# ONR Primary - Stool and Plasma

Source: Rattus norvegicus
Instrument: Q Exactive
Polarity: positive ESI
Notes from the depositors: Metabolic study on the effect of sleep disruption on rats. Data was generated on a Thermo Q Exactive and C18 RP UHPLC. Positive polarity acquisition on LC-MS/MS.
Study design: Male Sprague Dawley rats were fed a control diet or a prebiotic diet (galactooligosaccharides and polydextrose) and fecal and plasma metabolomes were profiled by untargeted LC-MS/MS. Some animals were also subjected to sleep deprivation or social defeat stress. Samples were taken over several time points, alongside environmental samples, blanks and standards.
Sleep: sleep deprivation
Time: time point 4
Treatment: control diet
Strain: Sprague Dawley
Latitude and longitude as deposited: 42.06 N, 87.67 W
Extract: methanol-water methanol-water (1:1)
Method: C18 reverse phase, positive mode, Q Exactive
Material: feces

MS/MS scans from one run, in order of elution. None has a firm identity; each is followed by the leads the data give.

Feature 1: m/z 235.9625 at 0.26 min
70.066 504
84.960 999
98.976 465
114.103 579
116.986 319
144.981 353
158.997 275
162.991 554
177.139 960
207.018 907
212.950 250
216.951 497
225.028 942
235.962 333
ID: Likely inorganic or metal-containing ion. This scan alone may not settle the call.

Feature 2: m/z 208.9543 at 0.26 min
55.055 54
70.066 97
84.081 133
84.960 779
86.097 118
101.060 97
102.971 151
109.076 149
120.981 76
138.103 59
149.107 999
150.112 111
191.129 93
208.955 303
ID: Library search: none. Formula: undetermined.

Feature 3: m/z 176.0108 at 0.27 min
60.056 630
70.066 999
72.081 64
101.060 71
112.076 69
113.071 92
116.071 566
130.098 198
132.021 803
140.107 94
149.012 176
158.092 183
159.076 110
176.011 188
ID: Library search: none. Formula: undetermined. Losses from the precursor: CO2 to 132.021.

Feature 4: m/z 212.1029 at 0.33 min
70.066 222 C4H8N+
84.960 236
109.076 836 C6H9N2+
110.072 328 C5H8N3+
124.087 279 C6H10N3+ loss of C3H4O3
135.092 250 C8H11N2+ loss of CH3NO3
153.066 602 C7H9N2O2+ loss of C2H5NO
153.102 323 C8H13N2O+ loss of CHNO2
167.081 355 C8H11N2O2+ loss of CH3NO
167.118 999
168.124 238
170.092 282 C7H12N3O2+ loss of C2H2O
177.114 222
212.104 713 C9H14N3O3+ (precursor)
ID: Composition C9H14N3O3+; not identified further. Likely class: Carboxylic acids and derivatives. This scan alone may not settle the call.

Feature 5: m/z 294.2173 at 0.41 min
70.066 98 C4H8N+
72.082 637 C4H10N+
84.081 951 C5H10N+
86.097 71 C5H12N+
114.103 77 C5H12N3+
120.081 279 C8H10N+
129.102 390 C6H13N2O+
130.086 159 C6H12NO2+
147.076 71
147.113 224 C6H15N2O2+
206.118 999 C12H16NO2+ loss of C4H12N2
223.144 109 C12H19N2O2+ loss of C4H9N
277.191 267 C16H25N2O2+ loss of NH3
294.218 328 C16H28N3O2+ (precursor)
ID: Likely formula C16H27N3O2 ([M+H]+, ion C16H28N3O2+). This scan alone may not settle the call.

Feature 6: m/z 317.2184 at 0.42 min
70.066 999 C4H8N+
72.081 528 C4H10N+
84.081 774 C5H10N+
86.097 593 C5H12N+
112.087 427 C5H10N3+
129.102 661 C6H13N2O+
130.051 160 C5H8NO3+
130.086 240 C6H12NO2+
143.118 277 C7H15N2O+
147.076 245 C5H11N2O3+
147.113 218 C6H15N2O2+
174.088 219 C6H12N3O3+
186.124 190 C8H16N3O2+
317.218 349 C14H29N4O4+ (precursor)
ID: Tentatively isoleucylglycyllysine, CCC(C)C(N)C(=O)NCC(=O)NC(CCCCN)C(=O)O or a related isomer (C14H28N4O4, [M+H]+). Likely class: Polypeptides.
Candidates for C14H28N4O4 [M+H]+, with the chance of each: leucylglycyllysine, CC(C)CC(N)C(=O)NCC(=O)NC(CCCCN)C(=O)O 0.09; isoleucylglycyllysine, CCC(C)C(N)C(=O)NCC(=O)NC(CCCCN)C(=O)O 0.07; glycylisoleucyllysine, CCC(C)C(NC(=O)CN)C(=O)NC(CCCCN)C(=O)O 0.04; none of these 0.80

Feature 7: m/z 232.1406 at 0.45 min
60.056 192
70.066 518 C4H8N+
72.082 579 C4H10N+
84.081 409 C5H10N+
86.097 999 C5H12N+
100.051 233 C3H6N3O+
116.071 267 C5H10NO2+
128.071 205 C6H10NO2+
128.107 394
152.071 182
158.092 288 C6H12N3O2+ loss of C2H6N2O
173.093 296 C7H13N2O3+ loss of CH5N3
215.113 218 C8H15N4O3+ loss of NH3
232.140 708 C8H18N5O3+ (precursor)
ID: Likely formula C8H17N5O3 ([M+H]+, ion C8H18N5O3+). Likely class: Carboxylic acids and derivatives.
Candidates for C8H17N5O3 [M+H]+, with the chance of each: Gly-Arg, N=C(N)NCCCC(NC(=O)CN)C(=O)O 0.33; Arginylglycine, N=C(N)NCCCC(N)C(=O)NCC(=O)O 0.07; none of these 0.60

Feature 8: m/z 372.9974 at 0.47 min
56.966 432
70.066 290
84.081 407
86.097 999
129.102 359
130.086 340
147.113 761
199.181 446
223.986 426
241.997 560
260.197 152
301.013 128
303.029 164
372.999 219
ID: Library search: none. Formula: undetermined. Small ions: 147.113 C6H15N2O2+, 130.086 C6H12NO2+, 129.102 C6H13N2O+, 86.097 C5H12N+, 84.081 C5H10N+, 70.066 C4H8N+. Possible markers: 86.097 (leucine or isoleucine immonium), 84.081 (lysine or pipecolate immonium), 70.066 (proline immonium).

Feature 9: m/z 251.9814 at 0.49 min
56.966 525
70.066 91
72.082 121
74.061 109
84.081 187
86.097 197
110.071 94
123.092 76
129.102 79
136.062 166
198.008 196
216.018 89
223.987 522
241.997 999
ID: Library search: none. Formula: undetermined. Losses from the precursor: CO to 223.987.

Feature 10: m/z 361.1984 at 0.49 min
60.056 123
70.066 329 C4H8N+
72.082 146 C4H10N+
84.081 323 C5H10N+
86.097 724 C5H12N+
116.071 138 C5H10NO2+
129.102 443 C6H13N2O+
147.113 142 C6H15N2O2+
159.091 209 C10H11N2+
175.119 657 C6H15N4O2+
187.144 256 C9H19N2O2+
200.140 111 C9H18N3O2+
215.139 190 C10H19N2O3+
361.199 999 C17H25N6O3+ (precursor)
ID: Likely formula C17H24N6O3 ([M+H]+, ion C17H25N6O3+). Likely class: Carboxylic acids and derivatives. This scan alone may not settle the call.
Candidates for C17H24N6O3 [M+H]+, with the chance of each: tryptophylarginine, NC(N)=NCCCC(NC(=O)C(N)Cc1c[nH]c2ccccc12)C(=O)O 0.45; N=C(N)NCCCC(N)C(=O)NC(Cc1c[nH]c2ccccc12)C(=O)O 0.08; none of these 0.47

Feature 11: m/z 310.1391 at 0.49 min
70.066 302 C4H8N+
72.081 379 C4H10N+
83.061 248 C4H7N2+
84.045 408 C4H6NO+
84.081 691 C5H10N+
86.097 214 C5H12N+
129.102 272 C6H13N2O+
130.087 209 C6H12NO2+
136.076 999 C8H10NO+
165.055 457 C9H9O3+
182.081 526 C9H12NO3+
213.123 216 C10H17N2O3+ loss of C4H3NO2
247.108 334 C13H15N2O3+ loss of CH5NO2
292.130 327 C14H18N3O4+ loss of H2O
ID: Tentatively Gln-Tyr, NC(=O)CCC(N)C(=O)NC(Cc1ccc(O)cc1)C(=O)O or a related isomer (C14H19N3O5, [M+H]+). Likely class: Carboxylic acids and derivatives.
Candidates for C14H19N3O5 [M+H]+, with the chance of each: Gln-Tyr, NC(=O)CCC(N)C(=O)NC(Cc1ccc(O)cc1)C(=O)O 0.54; none of these 0.46

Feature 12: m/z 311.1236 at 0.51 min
70.066 252 C4H8N+
72.082 200 C4H10N+
84.045 364 C4H6NO+
84.081 536 C5H10N+
86.097 120 C5H12N+
118.087 122 C5H12NO2+
120.081 142 C8H10N+ phenylalanine immonium
123.044 174 C7H7O2+
129.103 121 C6H13N2O+
136.076 999 C8H10NO+ tyrosine immonium
165.055 895 C9H9O3+
182.081 711 C9H12NO3+
212.089 187
247.108 169 C13H15N2O3+ loss of CH2O2 + H2O
ID: [M+H]+ of C14H18N2O6, probably Glutamyltyrosine, NC(CCC(=O)NC(Cc1ccc(O)cc1)C(=O)O)C(=O)O. Likely class: Carboxylic acids and derivatives. This scan alone may not settle the call.
Candidates for C14H18N2O6 [M+H]+, with the chance of each: Glutamyltyrosine, NC(CCC(=O)NC(Cc1ccc(O)cc1)C(=O)O)C(=O)O 0.79; none of these 0.21

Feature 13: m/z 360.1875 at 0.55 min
70.066 98 C4H8N+
72.081 349 C4H10N+
84.081 137 C5H10N+
86.097 999 C5H12N+
87.056 78 C3H7N2O+
110.072 74 C5H8N3+
129.103 144 C6H13N2O+
130.086 71 C6H12NO2+
147.113 104 C6H15N2O2+
148.061 67 C5H10NO4+
184.072 63 C7H10N3O3+
185.165 472 C10H21N2O+
213.160 147 C11H21N2O2+
326.134 64
ID: Tentatively Asn-Asn-Ile, CCC(C)C(NC(=O)C(CC(N)=O)NC(=O)C(N)CC(N)=O)C(=O)O or a related isomer (C14H25N5O6, [M+H]+). Likely class: Polypeptides.
Candidates for C14H25N5O6 [M+H]+, with the chance of each: Asn-Asn-Ile, CCC(C)C(NC(=O)C(CC(N)=O)NC(=O)C(N)CC(N)=O)C(=O)O 0.21; Asn-Asn-Leu, CC(C)CC(NC(=O)C(CC(N)=O)NC(=O)C(N)CC(N)=O)C(=O)O 0.06; none of these 0.73

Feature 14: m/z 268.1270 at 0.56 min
70.066 114 C4H8N+
72.081 59 C4H10N+
84.045 55 C4H6NO+
84.081 74 C5H10N+
86.097 57 C5H12N+
101.060 96 C5H9O2+
110.072 142 C5H8N3+
120.081 101 C8H10N+
136.062 51
155.043 999 C4H8N2NaO3+
167.082 56 C8H11N2O2+
168.065 112 C8H10NO3+
182.081 57 C9H12NO3+ loss of CH7N2NaO
268.126 810 C10H19N3NaO4+ (precursor)
ID: Tentative composition C10H19N3NaO4+.
Candidates for C10H19N3O4 [M+Na]+, with the chance of each: Ile-Asn, CCC(C)C(N)C(=O)NC(CC(N)=O)C(=O)O 0.08; leucylasparagine, CC(C)CC(N)C(=O)NC(CC(N)=O)C(=O)O 0.04; none of these 0.88

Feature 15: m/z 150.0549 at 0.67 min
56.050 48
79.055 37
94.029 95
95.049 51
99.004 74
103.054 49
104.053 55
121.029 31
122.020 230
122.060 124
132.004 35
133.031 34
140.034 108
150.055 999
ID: Composition C8H8NO2+; not identified further.

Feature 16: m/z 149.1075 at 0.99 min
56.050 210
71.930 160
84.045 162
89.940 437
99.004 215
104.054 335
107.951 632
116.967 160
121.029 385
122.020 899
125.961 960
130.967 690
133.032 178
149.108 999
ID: Tentative composition C9H13N2+. Another ion of the same compound would help confirm this. Much of the strong signal is not assigned to this ion.

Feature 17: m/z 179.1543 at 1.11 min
50.039 55
58.066 103 C3H8N+
71.086 129 C5H11+
98.985 111
109.077 765 C6H9N2+ loss of C5H10
119.050 277
123.092 112 C7H11N2+ loss of C4H8
174.985 107
179.154 999 C11H19N2+ (precursor)
ID: Likely formula C11H18N2 ([M+H]+, ion C11H19N2+).
Candidates for C11H18N2 [M+H]+, with the chance of each: 4-N-pentan-2-ylbenzene-1,4-diamine, CCCC(C)Nc1ccc(N)cc1 0.09; 2-N-pentan-2-ylbenzene-1,2-diamine, CCCC(C)Nc1ccccc1N 0.04; none of these 0.87

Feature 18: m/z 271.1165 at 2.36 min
55.069 46
67.889 54
70.066 162 C4H8N+
72.081 116 C4H10N+
86.097 83 C5H12N+
103.139 58
212.775 65
271.116 999 C12H16N4NaO2+ (precursor)
ID: Tentatively N-[4-[2-(dimethylamino)ethoxy]phthalazin-1-yl]hydroxylamine, CN(C)CCOc1nnc(NO)c2ccccc12 (C12H16N4O2, [M+Na]+).
Candidates for C12H16N4O2 [M+Na]+, with the chance of each: N-[4-[2-(dimethylamino)ethoxy]phthalazin-1-yl]hydroxylamine, CN(C)CCOc1nnc(NO)c2ccccc12 0.60; none of these 0.40

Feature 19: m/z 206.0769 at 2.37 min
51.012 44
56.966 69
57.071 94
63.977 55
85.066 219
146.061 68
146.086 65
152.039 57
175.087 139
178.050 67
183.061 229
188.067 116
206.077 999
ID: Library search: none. Formula: undetermined. Losses from the precursor: H2O to 188.067.

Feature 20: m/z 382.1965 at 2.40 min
60.045 63 C2H6NO+
70.066 127 C4H8N+
72.082 117 C4H10N+
84.045 81 C4H6NO+
86.097 142 C5H12N+
87.056 89 C3H7N2O+
110.072 64 C5H8N3+
129.103 61 C6H13N2O+
132.102 80 C6H14NO2+
136.076 388 C8H10NO+
160.076 106 C10H10NO+
178.086 119 C10H12NO2+
223.108 999 C11H15N2O3+
251.102 62 C12H15N2O4+
ID: Tentatively Ser-Tyr-Ile, CCC(C)C(NC(=O)C(Cc1ccc(O)cc1)NC(=O)C(N)CO)C(=O)O or a related isomer (C18H27N3O6, [M+H]+). Likely class: Polypeptides.
Candidates for C18H27N3O6 [M+H]+, with the chance of each: Ser-Tyr-Ile, CCC(C)C(NC(=O)C(Cc1ccc(O)cc1)NC(=O)C(N)CO)C(=O)O 0.17; Ser-Tyr-Leu, CC(C)CC(NC(=O)C(Cc1ccc(O)cc1)NC(=O)C(N)CO)C(=O)O 0.13; none of these 0.70

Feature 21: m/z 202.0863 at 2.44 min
72.082 40
86.097 62
143.073 42
157.076 65
160.076 999 C10H10NO+ loss of C2H2O
161.079 42
170.060 103 C11H8NO+ loss of CH4O
202.086 141 C12H12NO2+ (precursor)
ID: Composition C12H12NO2+; not identified further. This scan alone may not settle the call.

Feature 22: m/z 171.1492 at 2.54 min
55.055 78 C4H7+
72.045 93 C3H6NO+ loss of C6H13N
72.081 999 C4H10N+ loss of C5H9NO
75.056 83 C2H7N2O+ loss of C7H12
86.097 530 C5H12N+ loss of C4H7NO
89.072 131 C3H9N2O+ loss of C6H10
95.086 113 C7H11+ loss of C2H8N2O
110.061 101
110.097 106 C7H12N+ loss of C2H7NO
130.966 135
138.091 302
143.118 181 C7H15N2O+ loss of C2H4
148.977 453
171.149 248 C9H19N2O+ (precursor)
ID: Likely formula C9H18N2O ([M+H]+, ion C9H19N2O+).
Candidates for C9H18N2O [M+H]+, with the chance of each: 3-Cyclohexyl-1,1-dimethylurea, CN(C)C(=O)NC1CCCCC1 0.16; none of these 0.84

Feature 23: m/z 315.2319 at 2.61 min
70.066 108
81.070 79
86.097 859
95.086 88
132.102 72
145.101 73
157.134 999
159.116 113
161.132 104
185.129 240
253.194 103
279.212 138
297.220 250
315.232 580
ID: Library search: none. Formula: undetermined. Losses from the precursor: 2 H2O to 279.212. Small ions: 161.132 C12H17+, 95.086 C7H11+, 86.097 C5H12N+, 81.070 C6H9+. Possible markers: 86.097 (leucine or isoleucine immonium).

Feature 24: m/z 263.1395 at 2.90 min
62.910 31
70.066 999 C4H8N+
91.055 102 C7H7+
116.071 39
120.081 79 C8H10N+
133.103 33
194.121 31
240.061 285
263.138 152 C14H19N2O3+ (precursor)
ID: Likely formula C14H18N2O3 ([M+H]+, ion C14H19N2O3+).
Candidates for C14H18N2O3 [M+H]+, with the chance of each: Prolylyphenylalanine, O=C(O)C(Cc1ccccc1)NC(=O)C1CCCN1 0.44; none of these 0.56

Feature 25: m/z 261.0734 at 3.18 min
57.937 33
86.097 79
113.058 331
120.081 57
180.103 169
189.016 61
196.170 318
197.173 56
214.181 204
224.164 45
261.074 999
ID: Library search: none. Formula: undetermined.

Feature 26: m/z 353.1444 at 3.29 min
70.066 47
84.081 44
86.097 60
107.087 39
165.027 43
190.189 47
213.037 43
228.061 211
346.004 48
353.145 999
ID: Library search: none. Formula: undetermined. Small ions: 86.097 C5H12N+, 84.081 C5H10N+. Possible markers: 86.097 (leucine or isoleucine immonium), 84.081 (lysine or pipecolate immonium).

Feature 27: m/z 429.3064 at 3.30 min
70.066 61 C4H8N+
86.097 999 C5H12N+
157.134 368 C8H17N2O+
171.102 32
175.111 36
185.129 286 C9H17N2O2+
199.181 57 C11H23N2O+
245.186 245 C12H25N2O3+
261.982 31
298.213 37
389.230 57
406.857 32
411.292 37
413.150 32
ID: Likely formula C21H40N4O5 ([M+H]+, ion C21H41N4O5+). Likely class: Polypeptides. This scan alone may not settle the call.

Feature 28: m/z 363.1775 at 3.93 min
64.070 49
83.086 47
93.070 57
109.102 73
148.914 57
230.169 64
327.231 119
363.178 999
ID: Tentative composition C18H28NaO6+. This scan alone may not settle the call.

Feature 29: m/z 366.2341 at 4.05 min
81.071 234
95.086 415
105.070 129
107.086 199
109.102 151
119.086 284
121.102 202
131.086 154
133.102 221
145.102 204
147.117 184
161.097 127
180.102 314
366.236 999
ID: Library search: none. Formula: undetermined. Small ions: 147.117 C11H15+, 145.102 C11H13+, 133.102 C10H13+, 131.086 C10H11+, 121.102 C9H13+, 119.086 C9H11+, 109.102 C8H13+, 107.086 C8H11+, 105.070 C8H9+, 95.086 C7H11+.
